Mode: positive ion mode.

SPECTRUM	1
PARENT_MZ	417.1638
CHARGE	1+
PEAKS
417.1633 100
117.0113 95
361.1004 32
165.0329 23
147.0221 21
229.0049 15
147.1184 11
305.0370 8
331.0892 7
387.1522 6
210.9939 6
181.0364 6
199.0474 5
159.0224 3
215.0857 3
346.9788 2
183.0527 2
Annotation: Tentatively CC(C)(C)c1ccc(OP2OCC3(COP(O)OC3)CO2)c(C(C)(C)C)c1 or a related isomer (C19H30O6P2, [M+H]+). Estimated probability 0.52. tR 63.2 min.
Possible structures for C19H30O6P2 [M+H]+ (probability): 0.35 CC(C)(C)c1ccc(OP2OCC3(COP(O)OC3)CO2)c(C(C)(C)C)c1; 0.03 CC(C)(C)c1cccc(C(C)(C)C)c1OP1OCC2(COP(O)OC2)CO1 (in silico); 0.62 other
Fragment ions: 147.0221 C5H8O3P+; 147.1184 C11H15+; 210.9939 C5H9O5P2+; 305.0370 C11H15O6P2+ loss of C8H16; 331.0892 C14H21O5P2+ loss of C5H10O; 361.1004 C15H23O6P2+ loss of C4H8; 387.1522 C18H29O5P2+ loss of CH2O; 417.1633 precursor

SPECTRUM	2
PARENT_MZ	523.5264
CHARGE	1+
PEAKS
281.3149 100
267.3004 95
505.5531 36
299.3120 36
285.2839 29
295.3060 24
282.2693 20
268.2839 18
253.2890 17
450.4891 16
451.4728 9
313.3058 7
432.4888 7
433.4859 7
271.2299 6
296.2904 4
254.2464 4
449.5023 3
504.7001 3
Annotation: Tentative composition C33H67N2O2+. This scan alone may not settle the call. Much of the strong signal is not assigned to this ion. tR 63.5 min.

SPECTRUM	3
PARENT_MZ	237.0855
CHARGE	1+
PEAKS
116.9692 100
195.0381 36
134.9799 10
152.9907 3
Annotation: Reads as calcium adduct ion (CaC8H21O3S+). Estimated probability 0.93. tR 63.7 min.

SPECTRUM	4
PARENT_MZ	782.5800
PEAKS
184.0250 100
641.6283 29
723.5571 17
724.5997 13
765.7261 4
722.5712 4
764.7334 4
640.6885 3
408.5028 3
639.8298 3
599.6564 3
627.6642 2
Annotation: Tentatively the lipid PC 34:1 (C42H82NO8P, [M+Na]+). This ion alone may not settle the call. Estimated probability 0.57. tR 63.7 min.

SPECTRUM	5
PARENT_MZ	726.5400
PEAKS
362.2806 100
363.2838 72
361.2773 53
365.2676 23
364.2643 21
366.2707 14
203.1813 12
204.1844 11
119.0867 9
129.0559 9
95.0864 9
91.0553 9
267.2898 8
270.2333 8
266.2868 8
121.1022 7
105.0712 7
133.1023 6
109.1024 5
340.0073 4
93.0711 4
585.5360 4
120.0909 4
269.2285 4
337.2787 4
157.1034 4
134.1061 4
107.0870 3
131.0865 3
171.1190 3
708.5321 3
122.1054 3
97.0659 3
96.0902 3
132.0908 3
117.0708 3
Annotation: Tentative composition C41H75NO7P+. The selected precursor is its M+2 isotope peak. Estimated probability 0.71. tR 63.7 min.

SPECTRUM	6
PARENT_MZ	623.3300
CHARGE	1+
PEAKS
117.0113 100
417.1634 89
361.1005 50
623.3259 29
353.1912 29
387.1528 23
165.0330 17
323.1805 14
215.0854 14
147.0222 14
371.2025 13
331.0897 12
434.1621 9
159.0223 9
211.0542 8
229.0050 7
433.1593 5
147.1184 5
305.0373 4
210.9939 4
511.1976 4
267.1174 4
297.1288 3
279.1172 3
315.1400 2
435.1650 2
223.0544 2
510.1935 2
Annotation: Tentative composition C33H53O7P2+. This ion alone may not settle the call. Estimated probability 0.90. tR 63.8 min.
Fragment ions: 147.0222 C5H8O3P+; 147.1184 C11H15+; 159.0223 C6H8O3P+; 165.0330 C5H10O4P+; 210.9939 C5H9O5P2+; 215.0854 C10H16O3P+; 353.1912 C19H30O4P+; 361.1005 C15H23O6P2+; 387.1528 C18H29O5P2+; 417.1634 C19H31O6P2+; 433.1593 C19H31O7P2+ loss of C14H22; 623.3259 precursor

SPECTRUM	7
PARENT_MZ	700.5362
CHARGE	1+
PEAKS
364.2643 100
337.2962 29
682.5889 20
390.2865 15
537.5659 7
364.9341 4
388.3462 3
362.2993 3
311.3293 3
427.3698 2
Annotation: The ion is C39H75NO7P+. Class: Glycerophospholipids. This scan alone may not settle the call. Estimated probability 0.96. tR 64.0 min.
Fragment ions: 337.2962 C25H37+; 537.5659 C36H73O2+ loss of C3H2NO5P

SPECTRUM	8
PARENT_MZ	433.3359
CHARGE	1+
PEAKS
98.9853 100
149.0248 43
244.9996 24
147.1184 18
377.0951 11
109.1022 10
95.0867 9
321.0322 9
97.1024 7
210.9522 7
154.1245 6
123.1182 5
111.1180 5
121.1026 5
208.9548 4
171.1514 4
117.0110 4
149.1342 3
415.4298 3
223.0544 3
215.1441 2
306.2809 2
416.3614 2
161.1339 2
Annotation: Small ions: 111.1180 C8H15+, 97.1024 C7H13+. No formula scored well. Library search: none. tR 64.1 min.

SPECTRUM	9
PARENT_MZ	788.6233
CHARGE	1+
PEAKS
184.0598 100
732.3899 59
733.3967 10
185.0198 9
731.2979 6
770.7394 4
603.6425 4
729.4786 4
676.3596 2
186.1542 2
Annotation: Tentative composition C44H87NO8P+. tR 64.1 min.

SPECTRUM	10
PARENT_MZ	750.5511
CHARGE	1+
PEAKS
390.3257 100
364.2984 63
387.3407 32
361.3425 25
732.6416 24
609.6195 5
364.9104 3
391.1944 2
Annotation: The ion is C43H77NO7P+. This scan alone may not settle the call. tR 64.1 min.

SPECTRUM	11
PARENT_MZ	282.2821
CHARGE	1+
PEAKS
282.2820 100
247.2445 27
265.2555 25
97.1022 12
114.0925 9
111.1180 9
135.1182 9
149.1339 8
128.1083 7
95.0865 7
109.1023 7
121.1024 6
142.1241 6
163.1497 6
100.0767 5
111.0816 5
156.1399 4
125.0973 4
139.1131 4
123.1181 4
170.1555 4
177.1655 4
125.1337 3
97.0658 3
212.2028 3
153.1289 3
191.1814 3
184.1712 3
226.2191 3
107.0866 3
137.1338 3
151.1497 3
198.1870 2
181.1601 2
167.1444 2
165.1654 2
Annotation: Tentatively the lipid FA 18:1 amide (C18H35NO, [M+H]+). Estimated probability 0.53. tR 64.2 min.
Fragment ions: 95.0865 C7H11+ loss of C11H25NO; 97.0658 C6H9O+ loss of C12H27N; 97.1022 C7H13+ loss of C11H23NO; 100.0767 C5H10NO+ loss of C13H26; 107.0866 C8H11+ loss of C10H25NO; 109.1023 C8H13+ loss of C10H23NO; 111.0816 C7H11O+ loss of C11H25N; 111.1180 C8H15+ loss of C10H21NO; 114.0925 C6H12NO+ loss of C12H24; 121.1024 C9H13+ loss of C9H23NO; 123.1181 C9H15+ loss of C9H21NO; 125.0973 C8H13O+ loss of C10H23N; 125.1337 C9H17+ loss of C9H19NO; 128.1083 C7H14NO+ loss of C11H22; 135.1182 C10H15+ loss of C8H21NO; 137.1338 C10H17+ loss of C8H19NO; 139.1131 C9H15O+ loss of C9H21N; 142.1241 C8H16NO+ loss of C10H20; 149.1339 C11H17+ loss of C7H19NO; 151.1497 C11H19+ loss of C7H17NO; 153.1289 C10H17O+ loss of C8H19N; 156.1399 C9H18NO+ loss of C9H18; 165.1654 C12H21+ loss of C6H15NO; 167.1444 C11H19O+ loss of C7H17N; 170.1555 C10H20NO+ loss of C8H16; 181.1601 C12H21O+ loss of C6H15N; 184.1712 C11H22NO+ loss of C7H14; 198.1870 C12H24NO+ loss of C6H12; 212.2028 C13H26NO+ loss of C5H10; 226.2191 C14H28NO+ loss of C4H8; 247.2445 C18H31+ loss of H2O + NH3; 265.2555 C18H33O+ loss of NH3; 282.2820 precursor

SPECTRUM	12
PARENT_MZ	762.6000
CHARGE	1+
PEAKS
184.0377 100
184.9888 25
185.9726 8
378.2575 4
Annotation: C42H85NO8P+; most likely C42H84NO8P as [M+H]+. No structure assigned. Class: Glycerophospholipids. This scan alone may not settle the call. Estimated probability 0.90. tR 64.3 min.
Fragment ions: 184.0377 C4H11NO5P+

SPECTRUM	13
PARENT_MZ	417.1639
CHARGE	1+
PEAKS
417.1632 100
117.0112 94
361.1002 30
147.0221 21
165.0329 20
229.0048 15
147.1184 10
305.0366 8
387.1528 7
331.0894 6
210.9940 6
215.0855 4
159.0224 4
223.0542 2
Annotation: Tentatively CC(C)(C)c1ccc(OP2OCC3(COP(O)OC3)CO2)c(C(C)(C)C)c1 or a related isomer (C19H30O6P2, [M+H]+). Estimated probability 0.52. tR 64.3 min.
Possible structures for C19H30O6P2 [M+H]+ (probability): 0.35 CC(C)(C)c1ccc(OP2OCC3(COP(O)OC3)CO2)c(C(C)(C)C)c1; 0.03 CC(C)(C)c1cccc(C(C)(C)C)c1OP1OCC2(COP(O)OC2)CO1 (in silico); 0.62 other
Fragment ions: 147.0221 C5H8O3P+; 147.1184 C11H15+; 210.9940 C5H9O5P2+; 305.0366 C11H15O6P2+ loss of C8H16; 331.0894 C14H21O5P2+ loss of C5H10O; 361.1002 C15H23O6P2+ loss of C4H8; 387.1528 C18H29O5P2+ loss of CH2O; 417.1632 precursor

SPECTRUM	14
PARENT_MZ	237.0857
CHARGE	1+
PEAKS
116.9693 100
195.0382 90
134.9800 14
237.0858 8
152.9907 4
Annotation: Reads as calcium adduct ion (CaC8H21O3S+). Estimated probability 0.93. tR 64.7 min.

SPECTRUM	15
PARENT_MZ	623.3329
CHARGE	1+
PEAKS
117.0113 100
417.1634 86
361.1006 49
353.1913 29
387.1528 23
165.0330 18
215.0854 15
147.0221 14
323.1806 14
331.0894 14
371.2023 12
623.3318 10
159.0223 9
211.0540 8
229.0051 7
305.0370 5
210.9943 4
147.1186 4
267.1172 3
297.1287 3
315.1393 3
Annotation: Tentative composition C33H53O7P2+. This ion alone may not settle the call. Estimated probability 0.87. tR 64.9 min.
Fragment ions: 147.0221 C5H8O3P+; 159.0223 C6H8O3P+; 165.0330 C5H10O4P+; 211.0540 C10H12O3P+; 215.0854 C10H16O3P+; 353.1913 C19H30O4P+; 361.1006 C15H23O6P2+; 387.1528 C18H29O5P2+; 417.1634 C19H31O6P2+; 623.3318 precursor

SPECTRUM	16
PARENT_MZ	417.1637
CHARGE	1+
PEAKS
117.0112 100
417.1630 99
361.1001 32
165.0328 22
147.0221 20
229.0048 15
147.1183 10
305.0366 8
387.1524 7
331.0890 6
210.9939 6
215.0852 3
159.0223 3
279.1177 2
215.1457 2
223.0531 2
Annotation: Tentatively CC(C)(C)c1ccc(OP2OCC3(COP(O)OC3)CO2)c(C(C)(C)C)c1 or a related isomer (C19H30O6P2, [M+H]+). Estimated probability 0.52. tR 65.3 min.
Possible structures for C19H30O6P2 [M+H]+ (probability): 0.35 CC(C)(C)c1ccc(OP2OCC3(COP(O)OC3)CO2)c(C(C)(C)C)c1; 0.03 CC(C)(C)c1cccc(C(C)(C)C)c1OP1OCC2(COP(O)OC2)CO1 (in silico); 0.62 other
Fragment ions: 147.0221 C5H8O3P+; 147.1183 C11H15+; 210.9939 C5H9O5P2+; 305.0366 C11H15O6P2+ loss of C8H16; 331.0890 C14H21O5P2+ loss of C5H10O; 361.1001 C15H23O6P2+ loss of C4H8; 387.1524 C18H29O5P2+ loss of CH2O; 417.1630 precursor

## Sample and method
Sample origin: Mus musculus
MS platform: LTQ Orbitrap Velos
Preparation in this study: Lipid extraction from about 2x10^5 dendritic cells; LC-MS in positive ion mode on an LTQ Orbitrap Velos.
Treatment: untreated
Material: dendritic cells
Method: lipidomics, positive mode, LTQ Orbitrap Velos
Time: 0 h
Title: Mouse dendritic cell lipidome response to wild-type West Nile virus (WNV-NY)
Keywords: omics, proteomics, West Nile virus
